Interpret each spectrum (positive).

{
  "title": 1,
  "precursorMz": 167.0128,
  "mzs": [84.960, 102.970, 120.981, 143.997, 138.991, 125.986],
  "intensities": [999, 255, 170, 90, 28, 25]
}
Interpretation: Likely inorganic or metal-containing ion. Estimated probability 0.80. Retention time: 2.3 min.

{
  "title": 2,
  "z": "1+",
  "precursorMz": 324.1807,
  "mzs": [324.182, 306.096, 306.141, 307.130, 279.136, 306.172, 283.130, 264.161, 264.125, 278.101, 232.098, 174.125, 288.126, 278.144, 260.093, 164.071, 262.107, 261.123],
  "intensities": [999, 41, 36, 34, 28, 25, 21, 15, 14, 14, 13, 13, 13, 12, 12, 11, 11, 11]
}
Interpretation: Tentative composition C17H26NO5+. This scan alone may not settle the call. Retention time: 2.3 min.

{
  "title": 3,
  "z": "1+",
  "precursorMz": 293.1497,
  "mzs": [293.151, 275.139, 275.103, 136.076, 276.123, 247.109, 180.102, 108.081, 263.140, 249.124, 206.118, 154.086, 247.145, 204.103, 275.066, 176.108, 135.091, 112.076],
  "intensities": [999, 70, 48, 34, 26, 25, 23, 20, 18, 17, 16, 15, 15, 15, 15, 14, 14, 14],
  "label": ["precursor", "C15H19N2O3+ (loss of H2O)", "", "C8H10NO+", "C15H18NO4+ (loss of NH3)", "", "C10H14NO2+", "C7H10N+", "C14H19N2O3+ (loss of CH2O)", "C13H17N2O3+ (loss of C2H4O)", "C12H16NO2+ (loss of C3H5NO2)", "C8H12NO2+", "C14H19N2O2+ (loss of CH2O2)", "C12H14NO2+ (loss of C3H7NO2)", "", "C11H14NO+", "C8H11N2+", "C6H10NO+"]
}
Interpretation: Tentative composition C15H21N2O4+. Estimated probability 0.82. Retention time: 2.4 min.
Candidates for C15H20N2O4 [M+H]+, with the chance of each: 17% Epiderstatin, CC1CC(C)C(O)=NC1=CC(=O)CC1CC(=O)N=C(O)C1; 10% Bripiodionen, CC(C)C1OC(=C2C(=O)C(CC(N)=O)N=C2O)C=CC1C; 4% CC1=C(N2CC(O)C3(CC4CCC(C3)N4)C2=O)COC1=O; 3% CC1=C(N2CCC3(CC4COCC(C3)N4)C2=O)COC1=O; 66% not listed

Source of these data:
Source given for the study: environmental samples
Mass spectrometer: Q Exactive
Preparation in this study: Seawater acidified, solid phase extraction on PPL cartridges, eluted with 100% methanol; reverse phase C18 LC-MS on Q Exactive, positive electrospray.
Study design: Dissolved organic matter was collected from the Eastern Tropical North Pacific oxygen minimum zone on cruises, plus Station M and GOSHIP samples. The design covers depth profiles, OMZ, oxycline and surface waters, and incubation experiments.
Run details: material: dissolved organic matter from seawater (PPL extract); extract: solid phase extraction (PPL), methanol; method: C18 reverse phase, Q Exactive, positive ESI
Dataset: Lab ETNP 2017 and 2018
